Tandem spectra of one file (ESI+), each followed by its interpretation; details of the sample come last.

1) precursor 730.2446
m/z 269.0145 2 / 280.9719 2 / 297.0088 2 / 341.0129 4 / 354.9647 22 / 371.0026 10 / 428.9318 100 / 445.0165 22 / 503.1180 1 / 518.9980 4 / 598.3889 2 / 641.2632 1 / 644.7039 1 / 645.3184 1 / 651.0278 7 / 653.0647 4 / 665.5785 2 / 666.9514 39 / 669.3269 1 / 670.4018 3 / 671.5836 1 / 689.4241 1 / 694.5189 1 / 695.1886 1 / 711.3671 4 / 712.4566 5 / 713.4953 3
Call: Reads as siloxane background ion. A better scan would help confirm this. RT 16.3 min.

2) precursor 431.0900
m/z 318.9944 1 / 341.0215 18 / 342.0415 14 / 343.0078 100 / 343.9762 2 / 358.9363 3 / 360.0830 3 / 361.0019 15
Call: Reads as inorganic or metal-containing ion. A better scan would help confirm this. RT 16.3 min.

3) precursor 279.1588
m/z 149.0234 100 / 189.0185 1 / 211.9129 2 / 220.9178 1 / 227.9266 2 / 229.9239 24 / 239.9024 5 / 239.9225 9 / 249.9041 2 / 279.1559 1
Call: Likely formula C16H22O4 ([M+H]+, ion C16H23O4+). Likely class: Benzene and substituted derivatives. A better scan would help confirm this. RT 16.4 min.
Assigned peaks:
- 149.0234 C8H5O3+ loss of C8H18O
- 279.1559 C16H23O4+ (precursor)
Chance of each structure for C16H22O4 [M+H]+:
- 27% Dibutyl phthalate, CCCCOC(=O)c1ccccc1C(=O)OCCCC
- 6% Diisobutyl phthalate, CC(C)COC(=O)c1ccccc1C(=O)OCC(C)C
- 6% Octyl hydrogen phthalate, CCCCCCCCOC(=O)c1ccccc1C(=O)O
- 61% something else

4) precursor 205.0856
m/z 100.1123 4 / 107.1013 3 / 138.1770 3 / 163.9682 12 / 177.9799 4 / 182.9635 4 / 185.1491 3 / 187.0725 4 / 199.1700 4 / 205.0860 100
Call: Tentative composition C12H13O3+. A better scan would help confirm this. RT 16.6 min.

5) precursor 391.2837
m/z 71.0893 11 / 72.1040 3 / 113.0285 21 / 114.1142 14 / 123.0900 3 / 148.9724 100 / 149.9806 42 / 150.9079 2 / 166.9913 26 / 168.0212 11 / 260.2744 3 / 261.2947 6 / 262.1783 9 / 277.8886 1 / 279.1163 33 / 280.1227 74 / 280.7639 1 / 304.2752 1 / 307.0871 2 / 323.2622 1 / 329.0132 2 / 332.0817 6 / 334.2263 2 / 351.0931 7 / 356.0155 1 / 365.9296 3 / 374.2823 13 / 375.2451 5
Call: Tentative composition C24H39O4+. A better scan would help confirm this. Some main peaks are unassigned, so the spectrum may be mixed. RT 16.8 min.

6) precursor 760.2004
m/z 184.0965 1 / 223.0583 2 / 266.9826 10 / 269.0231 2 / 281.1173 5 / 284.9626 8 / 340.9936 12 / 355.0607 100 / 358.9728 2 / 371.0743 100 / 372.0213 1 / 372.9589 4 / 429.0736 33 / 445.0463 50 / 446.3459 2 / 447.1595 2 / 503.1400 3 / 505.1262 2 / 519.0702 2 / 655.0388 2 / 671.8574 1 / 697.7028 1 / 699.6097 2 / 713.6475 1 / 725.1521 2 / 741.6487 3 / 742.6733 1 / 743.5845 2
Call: Reads as siloxane background ion. A better scan would help confirm this. RT 16.8 min.

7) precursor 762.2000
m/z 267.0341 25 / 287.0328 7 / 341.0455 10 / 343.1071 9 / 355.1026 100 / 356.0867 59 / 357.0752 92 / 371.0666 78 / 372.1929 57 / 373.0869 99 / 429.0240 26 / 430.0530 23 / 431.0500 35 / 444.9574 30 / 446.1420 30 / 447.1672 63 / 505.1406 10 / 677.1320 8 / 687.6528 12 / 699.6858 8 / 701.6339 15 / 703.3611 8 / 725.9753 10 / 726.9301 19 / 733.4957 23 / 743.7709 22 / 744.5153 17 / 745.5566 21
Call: Reads as siloxane background ion. A better scan would help confirm this. RT 16.9 min.

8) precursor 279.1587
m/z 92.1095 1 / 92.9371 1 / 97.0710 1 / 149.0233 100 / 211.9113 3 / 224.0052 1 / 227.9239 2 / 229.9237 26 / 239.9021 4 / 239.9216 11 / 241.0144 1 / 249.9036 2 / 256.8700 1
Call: Likely formula C16H22O4 ([M+H]+, ion C16H23O4+). A better scan would help confirm this. RT 16.9 min.
Assigned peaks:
- 149.0233 C8H5O3+ loss of C8H18O
Chance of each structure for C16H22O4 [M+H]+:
- 25% Dibutyl phthalate, CCCCOC(=O)c1ccccc1C(=O)OCCCC
- 5% Diisobutyl phthalate, CC(C)COC(=O)c1ccccc1C(=O)OCC(C)C
- 4% Octyl hydrogen phthalate, CCCCCCCCOC(=O)c1ccccc1C(=O)O
- 66% something else

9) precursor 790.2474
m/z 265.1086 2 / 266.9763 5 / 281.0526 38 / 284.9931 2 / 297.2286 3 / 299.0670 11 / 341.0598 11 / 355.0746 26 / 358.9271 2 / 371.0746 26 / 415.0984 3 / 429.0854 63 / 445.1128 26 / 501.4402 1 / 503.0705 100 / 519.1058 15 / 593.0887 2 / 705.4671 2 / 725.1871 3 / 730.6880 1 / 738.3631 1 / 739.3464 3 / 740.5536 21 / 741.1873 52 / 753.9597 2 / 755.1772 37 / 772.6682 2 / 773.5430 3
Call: Reads as siloxane background ion. A better scan would help confirm this. RT 17.0 min.

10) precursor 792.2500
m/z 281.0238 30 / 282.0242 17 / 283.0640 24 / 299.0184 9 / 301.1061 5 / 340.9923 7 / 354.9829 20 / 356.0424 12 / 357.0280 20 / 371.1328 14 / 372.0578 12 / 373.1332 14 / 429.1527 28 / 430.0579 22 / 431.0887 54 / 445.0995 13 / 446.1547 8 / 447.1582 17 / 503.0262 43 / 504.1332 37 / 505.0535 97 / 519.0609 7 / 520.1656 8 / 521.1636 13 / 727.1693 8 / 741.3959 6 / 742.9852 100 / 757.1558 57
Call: Reads as siloxane background ion. A better scan would help confirm this. RT 17.0 min.

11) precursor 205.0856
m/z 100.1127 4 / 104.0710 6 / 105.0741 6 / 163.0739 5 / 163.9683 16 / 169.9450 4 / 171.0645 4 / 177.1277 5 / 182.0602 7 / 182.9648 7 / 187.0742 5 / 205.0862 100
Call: Composition C12H13O3+; not identified further. A better scan would help confirm this. RT 17.1 min.

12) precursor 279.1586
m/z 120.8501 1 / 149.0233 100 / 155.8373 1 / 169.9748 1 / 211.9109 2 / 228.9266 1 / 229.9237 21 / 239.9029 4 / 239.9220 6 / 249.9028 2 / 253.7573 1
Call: Likely formula C16H22O4 ([M+H]+, ion C16H23O4+). Likely class: Benzene and substituted derivatives. A better scan would help confirm this. RT 17.3 min.
Assigned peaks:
- 149.0233 C8H5O3+ loss of C8H18O
Chance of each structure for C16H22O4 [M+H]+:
- 27% Dibutyl phthalate, CCCCOC(=O)c1ccccc1C(=O)OCCCC
- 6% Diisobutyl phthalate, CC(C)COC(=O)c1ccccc1C(=O)OCC(C)C
- 5% Octyl hydrogen phthalate, CCCCCCCCOC(=O)c1ccccc1C(=O)O
- 62% something else

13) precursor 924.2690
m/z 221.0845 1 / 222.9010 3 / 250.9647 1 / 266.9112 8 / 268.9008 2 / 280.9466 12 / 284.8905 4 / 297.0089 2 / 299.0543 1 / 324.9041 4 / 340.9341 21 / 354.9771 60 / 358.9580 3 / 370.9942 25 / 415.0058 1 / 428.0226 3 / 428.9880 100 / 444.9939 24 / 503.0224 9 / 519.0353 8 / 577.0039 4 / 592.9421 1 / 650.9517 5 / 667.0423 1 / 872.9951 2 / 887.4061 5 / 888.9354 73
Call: Reads as siloxane background ion. A better scan would help confirm this. RT 17.3 min.

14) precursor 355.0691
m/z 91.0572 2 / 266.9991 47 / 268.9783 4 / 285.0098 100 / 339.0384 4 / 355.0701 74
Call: Reads as siloxane background ion. RT 17.4 min.

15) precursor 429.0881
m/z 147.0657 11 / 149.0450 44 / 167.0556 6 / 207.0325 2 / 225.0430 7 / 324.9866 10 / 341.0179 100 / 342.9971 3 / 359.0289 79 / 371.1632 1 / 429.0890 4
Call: Reads as siloxane background ion. RT 17.5 min.

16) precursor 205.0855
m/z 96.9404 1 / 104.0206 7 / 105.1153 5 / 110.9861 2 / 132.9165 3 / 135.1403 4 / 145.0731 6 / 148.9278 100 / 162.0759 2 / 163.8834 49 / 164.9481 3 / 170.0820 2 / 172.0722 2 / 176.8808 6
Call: Tentative composition C12H13O3+. A better scan would help confirm this. Some main peaks are unassigned, so the spectrum may be mixed. RT 17.6 min.

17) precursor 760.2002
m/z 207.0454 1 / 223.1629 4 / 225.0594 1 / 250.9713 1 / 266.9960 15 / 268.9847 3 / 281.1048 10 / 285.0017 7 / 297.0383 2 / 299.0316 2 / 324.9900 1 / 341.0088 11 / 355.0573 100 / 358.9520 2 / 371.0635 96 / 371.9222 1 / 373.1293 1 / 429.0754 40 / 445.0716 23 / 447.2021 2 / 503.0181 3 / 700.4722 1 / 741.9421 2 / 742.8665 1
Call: Reads as siloxane background ion. A better scan would help confirm this. RT 17.6 min.

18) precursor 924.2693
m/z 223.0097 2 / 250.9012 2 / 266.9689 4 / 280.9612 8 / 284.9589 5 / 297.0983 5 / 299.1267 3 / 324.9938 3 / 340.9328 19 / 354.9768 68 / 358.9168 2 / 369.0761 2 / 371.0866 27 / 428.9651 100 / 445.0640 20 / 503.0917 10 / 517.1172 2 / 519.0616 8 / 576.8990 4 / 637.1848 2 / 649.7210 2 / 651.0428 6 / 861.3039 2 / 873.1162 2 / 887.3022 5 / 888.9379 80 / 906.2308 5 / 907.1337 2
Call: Reads as siloxane background ion. A better scan would help confirm this. RT 17.7 min.

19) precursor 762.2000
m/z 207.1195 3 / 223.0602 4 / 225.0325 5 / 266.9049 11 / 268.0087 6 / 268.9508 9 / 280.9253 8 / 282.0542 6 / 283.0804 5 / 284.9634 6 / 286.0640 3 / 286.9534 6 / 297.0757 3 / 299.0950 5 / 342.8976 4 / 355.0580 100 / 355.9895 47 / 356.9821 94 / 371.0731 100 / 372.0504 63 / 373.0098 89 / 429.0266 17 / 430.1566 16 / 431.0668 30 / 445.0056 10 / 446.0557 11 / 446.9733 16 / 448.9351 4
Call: Reads as siloxane background ion. A better scan would help confirm this. RT 17.9 min.

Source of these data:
Mass spectrometer: LTQ Velos ETD
Sample metadata: run type: blank; method: LC-MS/MS lipidomics positive mode
Study: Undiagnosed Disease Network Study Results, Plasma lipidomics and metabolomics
